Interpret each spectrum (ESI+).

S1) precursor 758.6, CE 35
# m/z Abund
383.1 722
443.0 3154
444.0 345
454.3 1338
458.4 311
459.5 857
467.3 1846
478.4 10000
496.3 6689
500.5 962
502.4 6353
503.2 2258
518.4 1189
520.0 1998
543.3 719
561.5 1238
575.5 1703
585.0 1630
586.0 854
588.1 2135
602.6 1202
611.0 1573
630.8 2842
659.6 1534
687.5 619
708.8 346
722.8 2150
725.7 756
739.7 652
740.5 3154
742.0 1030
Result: Peaks explained: 602.6 C36H77NO3P+, 478.4 C25H53NO5P+, 454.3 C20H41NO8P+. Tentatively the lipid PC 34:2 (C42H80NO8P, [M+H]+). Eluted at 2677 s.

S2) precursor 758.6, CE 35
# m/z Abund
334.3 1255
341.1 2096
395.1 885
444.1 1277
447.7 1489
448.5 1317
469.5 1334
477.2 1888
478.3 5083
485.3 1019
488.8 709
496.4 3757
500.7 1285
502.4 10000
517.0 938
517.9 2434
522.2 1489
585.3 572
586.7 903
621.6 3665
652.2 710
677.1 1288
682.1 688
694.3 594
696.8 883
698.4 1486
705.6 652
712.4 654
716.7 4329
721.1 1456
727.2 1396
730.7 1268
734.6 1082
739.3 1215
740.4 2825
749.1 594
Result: Main product ions: 621.6 C40H77O4+, 496.4 C26H59NO5P+, 448.5 C31H62N+. Ion formula probably C42H81NO8P+. Eluted at 2623 s.

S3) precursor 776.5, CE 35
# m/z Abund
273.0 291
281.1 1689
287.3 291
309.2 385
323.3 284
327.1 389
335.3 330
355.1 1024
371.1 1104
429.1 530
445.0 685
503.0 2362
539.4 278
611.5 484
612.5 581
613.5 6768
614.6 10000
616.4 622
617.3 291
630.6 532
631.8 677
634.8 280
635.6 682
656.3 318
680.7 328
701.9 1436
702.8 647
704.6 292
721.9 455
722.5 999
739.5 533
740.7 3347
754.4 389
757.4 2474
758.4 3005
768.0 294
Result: Main product ions: 616.4 C29H63NO10P+, 613.5 C35H66O6P+, 612.5 C37H75NO3P+. Ion formula probably C41H79NO10P+. Eluted at 2791 s.

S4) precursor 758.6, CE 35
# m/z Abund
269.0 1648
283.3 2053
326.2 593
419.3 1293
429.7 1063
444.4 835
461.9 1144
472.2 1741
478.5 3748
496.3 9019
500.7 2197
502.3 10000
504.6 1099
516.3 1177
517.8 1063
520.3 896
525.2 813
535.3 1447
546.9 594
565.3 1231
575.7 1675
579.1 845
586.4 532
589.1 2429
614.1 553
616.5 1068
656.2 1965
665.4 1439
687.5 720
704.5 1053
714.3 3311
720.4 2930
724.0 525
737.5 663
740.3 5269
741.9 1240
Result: Peaks explained: 704.5 C38H75NO8P+, 535.3 C27H52O8P+, 516.3 C26H47NO7P+, 496.3 C24H51NO7P+, 478.5 C31H60NO2+, 419.3 C27H47O3+. Tentatively the lipid PC 34:2 (C42H80NO8P, [M+H]+). Eluted at 2681 s.

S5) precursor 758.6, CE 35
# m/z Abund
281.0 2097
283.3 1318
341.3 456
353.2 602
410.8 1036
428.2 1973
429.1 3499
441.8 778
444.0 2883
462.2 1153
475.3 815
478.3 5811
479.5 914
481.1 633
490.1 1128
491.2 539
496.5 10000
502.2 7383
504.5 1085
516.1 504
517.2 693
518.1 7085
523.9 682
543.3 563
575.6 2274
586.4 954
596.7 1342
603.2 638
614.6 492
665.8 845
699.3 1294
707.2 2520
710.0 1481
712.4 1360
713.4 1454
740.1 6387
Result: Fragments: 478.3 C24H49NO6P+, 462.2 C21H37NO8P+, 341.3 C23H33O2+. Ion formula probably C42H81NO8P+. Eluted at 2559 s.

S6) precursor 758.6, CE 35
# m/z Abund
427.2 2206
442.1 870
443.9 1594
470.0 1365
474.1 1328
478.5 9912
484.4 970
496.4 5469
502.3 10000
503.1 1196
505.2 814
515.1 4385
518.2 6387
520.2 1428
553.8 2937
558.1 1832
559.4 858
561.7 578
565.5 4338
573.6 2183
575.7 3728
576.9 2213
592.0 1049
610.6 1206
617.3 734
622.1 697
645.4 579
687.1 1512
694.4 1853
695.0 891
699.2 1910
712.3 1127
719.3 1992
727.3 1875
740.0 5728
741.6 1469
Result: Tentatively the lipid PC 34:2 (C42H80NO8P, [M+H]+). Eluted at 2589 s.

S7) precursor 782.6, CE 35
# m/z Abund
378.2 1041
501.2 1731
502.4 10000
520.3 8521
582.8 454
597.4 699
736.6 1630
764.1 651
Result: Ion formula probably C44H81NO8P+. Eluted at 2905 s.

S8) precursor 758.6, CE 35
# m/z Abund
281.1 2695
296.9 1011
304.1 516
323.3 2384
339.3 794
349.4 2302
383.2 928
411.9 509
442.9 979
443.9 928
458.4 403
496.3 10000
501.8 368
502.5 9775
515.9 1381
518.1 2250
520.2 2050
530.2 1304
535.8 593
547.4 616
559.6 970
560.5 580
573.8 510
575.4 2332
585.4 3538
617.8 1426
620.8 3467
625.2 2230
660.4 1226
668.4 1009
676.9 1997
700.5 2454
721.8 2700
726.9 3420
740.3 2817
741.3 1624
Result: Fragments: 560.5 C35H62NO4+, 547.4 C34H59O5+, 349.4 C25H49+, 339.3 C20H35O4+. Ion formula probably C42H81NO8P+. Eluted at 2656 s.

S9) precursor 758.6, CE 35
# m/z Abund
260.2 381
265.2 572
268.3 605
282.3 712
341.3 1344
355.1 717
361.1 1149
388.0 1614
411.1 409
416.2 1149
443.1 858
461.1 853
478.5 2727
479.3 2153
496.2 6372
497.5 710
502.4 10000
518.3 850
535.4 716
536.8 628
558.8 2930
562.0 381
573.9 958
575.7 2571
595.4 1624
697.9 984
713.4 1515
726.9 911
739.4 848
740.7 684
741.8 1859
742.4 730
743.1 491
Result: Assigned ions: 497.5 C33H69O2+, 265.2 C17H29O2+. Ion formula probably C42H81NO8P+. Eluted at 3092 s.

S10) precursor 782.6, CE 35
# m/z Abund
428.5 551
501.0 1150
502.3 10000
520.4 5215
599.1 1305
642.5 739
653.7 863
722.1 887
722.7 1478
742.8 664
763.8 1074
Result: Peaks explained: 642.5 C33H73NO8P+, 502.3 C23H53NO8P+. Ion formula probably C44H81NO8P+. (p = 0.65). Eluted at 2901 s.

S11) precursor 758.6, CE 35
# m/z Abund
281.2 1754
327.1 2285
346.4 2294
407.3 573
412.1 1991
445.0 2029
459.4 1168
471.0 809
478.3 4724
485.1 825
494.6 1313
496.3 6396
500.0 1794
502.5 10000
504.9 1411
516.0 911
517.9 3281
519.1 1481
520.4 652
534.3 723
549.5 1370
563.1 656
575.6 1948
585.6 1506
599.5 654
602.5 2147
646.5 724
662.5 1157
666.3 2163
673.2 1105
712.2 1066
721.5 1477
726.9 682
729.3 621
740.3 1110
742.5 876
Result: Assigned ions: 602.5 C34H69NO5P+, 585.6 C41H77O+, 549.5 C39H65O+. Ion formula probably C42H81NO8P+. Eluted at 2625 s.

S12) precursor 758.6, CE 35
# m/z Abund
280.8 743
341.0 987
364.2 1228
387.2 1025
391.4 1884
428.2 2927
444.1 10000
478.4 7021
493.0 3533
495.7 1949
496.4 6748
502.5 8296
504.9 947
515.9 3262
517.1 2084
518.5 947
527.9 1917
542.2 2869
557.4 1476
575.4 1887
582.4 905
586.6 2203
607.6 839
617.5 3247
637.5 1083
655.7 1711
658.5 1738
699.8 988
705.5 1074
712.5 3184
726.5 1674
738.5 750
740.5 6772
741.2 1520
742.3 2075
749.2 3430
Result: Assigned ions: 617.5 C40H73O4+, 502.5 C33H60NO2+, 364.2 C17H35NO5P+. Ion formula probably C42H81NO8P+. Eluted at 2633 s.

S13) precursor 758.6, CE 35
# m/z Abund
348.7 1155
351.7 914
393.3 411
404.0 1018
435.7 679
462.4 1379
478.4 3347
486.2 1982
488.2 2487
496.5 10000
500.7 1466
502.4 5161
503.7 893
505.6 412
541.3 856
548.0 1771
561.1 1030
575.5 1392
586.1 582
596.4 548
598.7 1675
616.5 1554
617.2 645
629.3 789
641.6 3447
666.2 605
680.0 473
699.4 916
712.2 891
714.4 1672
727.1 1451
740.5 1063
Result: Main product ions: 616.5 C35H71NO5P+, 502.4 C29H60NO5+, 496.5 C31H62NO3+. Tentatively the lipid PC 34:2 (C42H80NO8P, [M+H]+). (p = 0.52). Eluted at 2842 s.

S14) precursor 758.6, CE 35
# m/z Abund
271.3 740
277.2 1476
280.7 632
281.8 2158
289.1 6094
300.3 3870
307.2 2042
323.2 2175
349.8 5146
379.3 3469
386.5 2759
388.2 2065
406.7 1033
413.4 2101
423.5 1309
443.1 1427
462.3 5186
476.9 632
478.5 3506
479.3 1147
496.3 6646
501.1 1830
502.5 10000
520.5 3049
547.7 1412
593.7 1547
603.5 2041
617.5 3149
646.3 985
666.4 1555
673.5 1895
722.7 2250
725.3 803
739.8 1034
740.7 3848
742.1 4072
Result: Fragment formulas: 520.5 C34H66NO2+, 502.5 C30H64NO4+, 300.3 C17H34NO3+. Ion formula probably C42H81NO8P+. Eluted at 2829 s.

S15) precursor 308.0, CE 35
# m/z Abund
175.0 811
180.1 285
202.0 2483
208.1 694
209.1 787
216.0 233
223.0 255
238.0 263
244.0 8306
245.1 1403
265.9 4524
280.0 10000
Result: Likely inorganic or metal-containing ion. A better scan would help confirm this. (p = 0.78). Eluted at 3304 s.

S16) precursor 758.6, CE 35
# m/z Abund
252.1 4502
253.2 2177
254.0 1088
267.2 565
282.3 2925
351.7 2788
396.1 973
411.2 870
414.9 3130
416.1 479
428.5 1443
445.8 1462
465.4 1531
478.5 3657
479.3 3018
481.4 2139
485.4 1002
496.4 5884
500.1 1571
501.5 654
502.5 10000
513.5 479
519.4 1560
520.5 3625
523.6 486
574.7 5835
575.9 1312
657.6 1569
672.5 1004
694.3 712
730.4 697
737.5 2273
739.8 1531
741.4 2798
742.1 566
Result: Peaks explained: 479.3 C23H44O8P+, 465.4 C28H49O5+, 253.2 C12H30O3P+. Tentatively CCCCCCCCC=CCCCCCCCC(=O)OCC(COP(=O)(O)OCCNC)OC(=O)CCCCCCCC=CCCCCCCCC or a related isomer (C42H80NO8P, [M+H]+). Eluted at 3090 s.

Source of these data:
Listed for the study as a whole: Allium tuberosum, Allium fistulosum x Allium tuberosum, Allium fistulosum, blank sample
Instrument: LTQ-FT (Thermo Fisher Scientific)
Run details: cultivar: Kinumidori; tissue: leaf; organism: Allium tuberosum
Data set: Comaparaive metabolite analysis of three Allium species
